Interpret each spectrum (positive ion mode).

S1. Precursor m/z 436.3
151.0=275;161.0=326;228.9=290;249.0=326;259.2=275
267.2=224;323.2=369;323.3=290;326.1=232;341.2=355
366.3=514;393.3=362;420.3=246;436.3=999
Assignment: Ion formula probably C23H43NNaO5+. This ion alone may not settle the call. tR 7.5 min.

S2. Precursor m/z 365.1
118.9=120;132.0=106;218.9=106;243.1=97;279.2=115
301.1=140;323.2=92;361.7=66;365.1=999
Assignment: Ion formula probably C20H22NaO5+. This ion alone may not settle the call. tR 0.9 min.

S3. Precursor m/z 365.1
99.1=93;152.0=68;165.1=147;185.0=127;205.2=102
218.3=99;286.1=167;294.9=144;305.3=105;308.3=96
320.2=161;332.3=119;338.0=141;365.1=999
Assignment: Ion formula probably C20H22NaO5+. This ion alone may not settle the call. tR 0.8 min.

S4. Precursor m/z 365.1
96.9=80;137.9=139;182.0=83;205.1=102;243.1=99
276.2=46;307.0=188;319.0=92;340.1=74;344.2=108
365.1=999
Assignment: Ion formula probably C20H22NaO5+. This ion alone may not settle the call. tR 1.8 min.

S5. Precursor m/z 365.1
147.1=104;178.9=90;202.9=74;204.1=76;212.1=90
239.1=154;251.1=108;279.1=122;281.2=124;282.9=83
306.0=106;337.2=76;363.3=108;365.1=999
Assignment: Ion formula probably C20H22NaO5+. This ion alone may not settle the call. tR 0.8 min.

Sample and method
Source: Homo sapiens
MS platform: maXis
Sample: clinical group: healthy; material: skin swab; extract: ethanol-water (1:1); method: electrospray ionization (positive), C18 reverse phase, maXis Impact
Project: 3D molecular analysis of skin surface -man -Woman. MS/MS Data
